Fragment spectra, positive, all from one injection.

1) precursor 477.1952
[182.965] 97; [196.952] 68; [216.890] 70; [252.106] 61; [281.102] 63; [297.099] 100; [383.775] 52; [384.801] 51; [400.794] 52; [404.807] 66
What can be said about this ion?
No confident match or formula. Retention 5.7 min.

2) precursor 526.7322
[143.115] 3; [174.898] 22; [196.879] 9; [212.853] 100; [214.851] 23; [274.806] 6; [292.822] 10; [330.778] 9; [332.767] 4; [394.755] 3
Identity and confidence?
Likely inorganic or metal-containing ion. (p = 0.80). Retention 2.1 min.

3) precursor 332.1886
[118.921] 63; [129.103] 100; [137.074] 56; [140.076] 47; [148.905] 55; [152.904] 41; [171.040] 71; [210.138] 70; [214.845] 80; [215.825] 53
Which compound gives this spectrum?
Small ions: 129.103 C6H13N2O+. Retention 1.4 min.

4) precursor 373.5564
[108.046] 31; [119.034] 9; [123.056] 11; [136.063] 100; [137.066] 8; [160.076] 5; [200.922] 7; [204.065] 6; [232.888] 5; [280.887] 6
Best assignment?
Small ions: 123.056 C6H7N2O+, 119.034 C4H7O4+. Retention 3.8 min.

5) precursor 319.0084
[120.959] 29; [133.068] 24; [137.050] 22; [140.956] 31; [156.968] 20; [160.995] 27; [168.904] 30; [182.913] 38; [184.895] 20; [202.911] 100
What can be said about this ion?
Likely inorganic or metal-containing ion. (p = 0.65). Retention 5.8 min.

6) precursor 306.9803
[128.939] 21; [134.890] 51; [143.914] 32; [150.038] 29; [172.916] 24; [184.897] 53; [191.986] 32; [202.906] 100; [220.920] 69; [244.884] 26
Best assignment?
Likely inorganic or metal-containing ion. (p = 0.65). Retention 6.0 min.

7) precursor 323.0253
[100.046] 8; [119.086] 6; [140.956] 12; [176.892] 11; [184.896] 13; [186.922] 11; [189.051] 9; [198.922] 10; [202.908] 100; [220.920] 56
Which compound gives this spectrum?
Likely inorganic or metal-containing ion. (p = 0.65). Retention 6.8 min.

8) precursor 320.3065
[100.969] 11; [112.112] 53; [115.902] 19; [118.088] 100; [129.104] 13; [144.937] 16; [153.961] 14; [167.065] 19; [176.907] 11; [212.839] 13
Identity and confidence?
Small ions: 112.112 C7H14N+. Retention 1.4 min.

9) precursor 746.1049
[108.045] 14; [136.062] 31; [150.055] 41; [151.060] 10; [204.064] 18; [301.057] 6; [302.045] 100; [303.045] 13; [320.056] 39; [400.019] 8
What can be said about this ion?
Small ions: 150.055 C8H8NO2+, 108.045 C6H6NO+. Retention 3.9 min.

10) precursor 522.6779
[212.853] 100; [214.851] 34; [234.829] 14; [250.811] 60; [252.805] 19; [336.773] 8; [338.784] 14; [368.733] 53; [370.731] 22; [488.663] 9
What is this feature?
Likely inorganic or metal-containing ion. (p = 0.80). Retention 1.7 min.

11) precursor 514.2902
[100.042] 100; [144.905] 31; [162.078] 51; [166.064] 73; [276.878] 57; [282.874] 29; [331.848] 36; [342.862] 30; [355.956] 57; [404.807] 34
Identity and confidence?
Small ions: 162.078 C7H8N5+. Retention 5.7 min.

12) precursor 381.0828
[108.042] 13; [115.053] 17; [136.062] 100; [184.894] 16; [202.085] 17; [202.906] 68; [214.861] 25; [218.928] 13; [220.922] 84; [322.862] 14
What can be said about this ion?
Likely inorganic or metal-containing ion. (p = 0.65). Retention 4.0 min.

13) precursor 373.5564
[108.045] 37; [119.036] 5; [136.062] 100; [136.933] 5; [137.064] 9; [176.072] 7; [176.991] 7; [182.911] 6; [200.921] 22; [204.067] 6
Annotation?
Small ions: 136.062 C5H6N5+, 119.036 C5H3N4+, 108.045 C6H6NO+. Retention 2.3 min.

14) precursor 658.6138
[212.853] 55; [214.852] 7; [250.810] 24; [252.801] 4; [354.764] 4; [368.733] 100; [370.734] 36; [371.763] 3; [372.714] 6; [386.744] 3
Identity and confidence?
Likely inorganic or metal-containing ion. (p = 0.80). Retention 1.7 min.

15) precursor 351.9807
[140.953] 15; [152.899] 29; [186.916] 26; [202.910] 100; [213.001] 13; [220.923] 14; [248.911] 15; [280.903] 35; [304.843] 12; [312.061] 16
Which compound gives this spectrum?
Likely inorganic or metal-containing ion. (p = 0.65). Retention 6.1 min.

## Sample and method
Listed for the study as a whole: Human, Rat, Mouse, Monkey
MS platform: 6530 QTOF/MS
Time: 4 h
Material: liver microsomes
Study: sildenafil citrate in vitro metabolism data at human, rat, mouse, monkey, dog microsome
